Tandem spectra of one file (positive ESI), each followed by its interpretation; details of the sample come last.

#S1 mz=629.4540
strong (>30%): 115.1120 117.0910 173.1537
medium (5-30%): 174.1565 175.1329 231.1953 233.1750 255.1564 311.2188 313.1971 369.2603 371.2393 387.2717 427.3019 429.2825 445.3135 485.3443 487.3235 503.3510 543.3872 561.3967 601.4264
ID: By mass alone: 115.1120 C7H15O+. Formula: undetermined. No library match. Observed at 8.7 min.

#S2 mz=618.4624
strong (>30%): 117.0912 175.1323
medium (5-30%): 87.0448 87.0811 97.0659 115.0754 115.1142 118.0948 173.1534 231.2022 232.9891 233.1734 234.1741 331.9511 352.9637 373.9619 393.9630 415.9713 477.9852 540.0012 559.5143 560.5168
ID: By mass alone: 87.0811 C5H11O+, 87.0448 C4H7O2+. Formula: undetermined. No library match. Observed at 8.7 min.

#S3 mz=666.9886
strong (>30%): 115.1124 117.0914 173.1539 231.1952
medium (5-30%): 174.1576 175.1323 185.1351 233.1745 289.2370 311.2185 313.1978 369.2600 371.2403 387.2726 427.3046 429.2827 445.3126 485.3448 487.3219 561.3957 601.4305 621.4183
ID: By mass alone: 117.0914 C6H13O2+, 115.1124 C7H15O+. Formula: undetermined. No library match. Observed at 8.7 min.

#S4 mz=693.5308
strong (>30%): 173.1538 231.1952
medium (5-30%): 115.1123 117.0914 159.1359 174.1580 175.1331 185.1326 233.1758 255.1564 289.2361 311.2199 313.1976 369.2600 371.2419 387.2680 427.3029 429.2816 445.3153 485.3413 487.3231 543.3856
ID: By mass alone: 117.0914 C6H13O2+, 115.1123 C7H15O+. Formula: undetermined. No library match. Observed at 8.9 min.

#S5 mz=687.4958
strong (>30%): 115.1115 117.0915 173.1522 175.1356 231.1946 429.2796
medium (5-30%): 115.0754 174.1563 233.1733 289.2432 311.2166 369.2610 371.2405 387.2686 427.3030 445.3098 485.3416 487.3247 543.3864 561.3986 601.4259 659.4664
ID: Mass differences fit C2H4 to 659.4664. By mass alone: 117.0915 C6H13O2+. Formula: undetermined. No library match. Observed at 8.9 min.

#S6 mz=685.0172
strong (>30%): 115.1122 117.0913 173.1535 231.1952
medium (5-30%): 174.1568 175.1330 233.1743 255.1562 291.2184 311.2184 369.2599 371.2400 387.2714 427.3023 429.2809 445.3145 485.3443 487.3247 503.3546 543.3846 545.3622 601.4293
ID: By mass alone: 117.0913 C6H13O2+, 115.1122 C7H15O+. Formula: undetermined. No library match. Observed at 8.9 min.

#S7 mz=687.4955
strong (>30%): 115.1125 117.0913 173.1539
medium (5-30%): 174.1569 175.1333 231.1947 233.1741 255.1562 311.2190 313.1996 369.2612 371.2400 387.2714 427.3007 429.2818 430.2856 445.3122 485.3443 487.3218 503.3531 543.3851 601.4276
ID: By mass alone: 117.0913 C6H13O2+, 115.1125 C7H15O+. Formula: undetermined. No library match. Observed at 9.0 min.

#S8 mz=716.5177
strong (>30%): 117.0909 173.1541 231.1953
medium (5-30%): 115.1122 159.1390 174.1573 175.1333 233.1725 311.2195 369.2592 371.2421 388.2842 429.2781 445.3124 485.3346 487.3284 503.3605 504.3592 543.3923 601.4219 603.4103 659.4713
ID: By mass alone: 159.1390 C9H19O2+, 115.1122 C7H15O+. Formula: undetermined. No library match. Observed at 9.0 min.

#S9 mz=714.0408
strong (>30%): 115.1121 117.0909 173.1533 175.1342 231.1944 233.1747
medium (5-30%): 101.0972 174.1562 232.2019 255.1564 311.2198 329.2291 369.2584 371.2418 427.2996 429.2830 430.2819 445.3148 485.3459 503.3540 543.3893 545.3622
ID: By mass alone: 115.1121 C7H15O+, 101.0972 C6H13O+. Formula: undetermined. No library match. Observed at 9.0 min.

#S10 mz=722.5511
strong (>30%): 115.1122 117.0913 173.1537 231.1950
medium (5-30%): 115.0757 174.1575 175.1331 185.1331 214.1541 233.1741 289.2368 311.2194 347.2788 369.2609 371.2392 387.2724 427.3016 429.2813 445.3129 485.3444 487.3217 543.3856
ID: By mass alone: 115.1122 C7H15O+, 115.0757 C6H11O2+. Formula: undetermined. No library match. Observed at 9.1 min.

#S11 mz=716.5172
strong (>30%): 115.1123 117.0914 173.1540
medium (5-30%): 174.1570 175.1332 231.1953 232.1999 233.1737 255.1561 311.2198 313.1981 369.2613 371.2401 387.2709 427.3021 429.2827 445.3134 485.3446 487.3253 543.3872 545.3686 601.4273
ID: By mass alone: 117.0914 C6H13O2+, 115.1123 C7H15O+. Formula: undetermined. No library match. Observed at 9.1 min.

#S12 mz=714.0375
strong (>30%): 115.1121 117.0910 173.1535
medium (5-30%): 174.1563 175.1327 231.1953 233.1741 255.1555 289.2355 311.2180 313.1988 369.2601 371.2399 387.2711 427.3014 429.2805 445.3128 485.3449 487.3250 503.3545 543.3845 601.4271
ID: By mass alone: 115.1121 C7H15O+. Formula: undetermined. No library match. Observed at 9.1 min.

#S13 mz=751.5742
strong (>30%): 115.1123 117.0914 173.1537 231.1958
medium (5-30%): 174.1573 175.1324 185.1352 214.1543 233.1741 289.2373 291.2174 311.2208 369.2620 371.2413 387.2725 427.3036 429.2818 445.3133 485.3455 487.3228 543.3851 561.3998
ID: By mass alone: 117.0914 C6H13O2+, 115.1123 C7H15O+. Formula: undetermined. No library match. Observed at 9.2 min.

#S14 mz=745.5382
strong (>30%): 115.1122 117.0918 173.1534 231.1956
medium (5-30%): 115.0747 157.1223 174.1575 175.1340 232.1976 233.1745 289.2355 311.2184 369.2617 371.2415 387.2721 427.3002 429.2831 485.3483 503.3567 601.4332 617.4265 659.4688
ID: By mass alone: 117.0918 C6H13O2+, 115.1122 C7H15O+. Formula: undetermined. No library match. Observed at 9.2 min.

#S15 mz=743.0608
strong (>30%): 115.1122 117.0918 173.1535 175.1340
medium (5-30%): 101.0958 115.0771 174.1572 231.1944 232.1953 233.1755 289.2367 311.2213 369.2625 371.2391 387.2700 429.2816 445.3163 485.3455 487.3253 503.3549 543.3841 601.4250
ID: By mass alone: 117.0918 C6H13O2+, 115.1122 C7H15O+. Formula: undetermined. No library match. Observed at 9.2 min.

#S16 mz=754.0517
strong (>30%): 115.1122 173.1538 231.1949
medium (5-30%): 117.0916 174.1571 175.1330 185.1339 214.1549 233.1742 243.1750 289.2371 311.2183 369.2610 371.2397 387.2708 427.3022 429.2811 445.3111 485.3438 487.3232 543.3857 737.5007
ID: By mass alone: 117.0916 C6H13O2+, 115.1122 C7H15O+. Formula: undetermined. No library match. Observed at 9.3 min.

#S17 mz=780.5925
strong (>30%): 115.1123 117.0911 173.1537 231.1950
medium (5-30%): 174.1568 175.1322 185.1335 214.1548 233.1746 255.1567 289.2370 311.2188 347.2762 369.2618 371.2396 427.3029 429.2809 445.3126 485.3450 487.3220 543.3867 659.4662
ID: By mass alone: 115.1123 C7H15O+. Formula: undetermined. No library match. Observed at 9.4 min.

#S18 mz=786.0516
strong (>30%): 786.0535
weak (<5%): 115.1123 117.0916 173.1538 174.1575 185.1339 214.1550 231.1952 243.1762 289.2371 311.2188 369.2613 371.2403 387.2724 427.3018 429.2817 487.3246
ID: By mass alone: 117.0916 C6H13O2+, 115.1123 C7H15O+. Formula: undetermined. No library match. Observed at 9.4 min.

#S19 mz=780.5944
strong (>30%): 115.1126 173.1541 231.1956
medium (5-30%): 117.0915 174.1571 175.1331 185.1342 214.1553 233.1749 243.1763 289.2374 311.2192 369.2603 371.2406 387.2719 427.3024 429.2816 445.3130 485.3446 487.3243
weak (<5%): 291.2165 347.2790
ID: By mass alone: 117.0915 C6H13O2+, 115.1126 C7H15O+. Formula: undetermined. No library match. Observed at 9.5 min.

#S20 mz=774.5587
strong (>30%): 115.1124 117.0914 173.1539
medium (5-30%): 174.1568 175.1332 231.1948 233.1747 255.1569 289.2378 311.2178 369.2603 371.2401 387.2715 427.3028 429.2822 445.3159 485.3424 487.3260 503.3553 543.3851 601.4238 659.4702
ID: By mass alone: 117.0914 C6H13O2+, 115.1124 C7H15O+. Formula: undetermined. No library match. Observed at 9.5 min.

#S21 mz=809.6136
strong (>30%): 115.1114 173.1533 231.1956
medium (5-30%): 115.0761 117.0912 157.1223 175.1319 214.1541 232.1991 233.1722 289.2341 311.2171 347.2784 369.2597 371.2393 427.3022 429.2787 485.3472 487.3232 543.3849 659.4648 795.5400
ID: By mass alone: 115.0761 C6H11O2+. Formula: undetermined. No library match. Observed at 9.6 min.

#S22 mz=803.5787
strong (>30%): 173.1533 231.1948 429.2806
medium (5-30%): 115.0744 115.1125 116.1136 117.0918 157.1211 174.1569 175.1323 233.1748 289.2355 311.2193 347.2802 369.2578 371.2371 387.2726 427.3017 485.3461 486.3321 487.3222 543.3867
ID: By mass alone: 117.0918 C6H13O2+, 115.1125 C7H15O+. Formula: undetermined. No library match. Observed at 9.6 min.

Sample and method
Sample origin: Homo sapiens
MS platform: maXis
Preparation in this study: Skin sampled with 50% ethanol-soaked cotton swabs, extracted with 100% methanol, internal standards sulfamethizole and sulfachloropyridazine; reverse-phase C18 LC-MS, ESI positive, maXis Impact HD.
Time: clinic visit
Extract: methanol 100%
Clinical group: transplant recipients, chronic illness
Side: Right
Method: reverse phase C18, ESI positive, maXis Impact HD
Material: axilla skin swab
Treatment: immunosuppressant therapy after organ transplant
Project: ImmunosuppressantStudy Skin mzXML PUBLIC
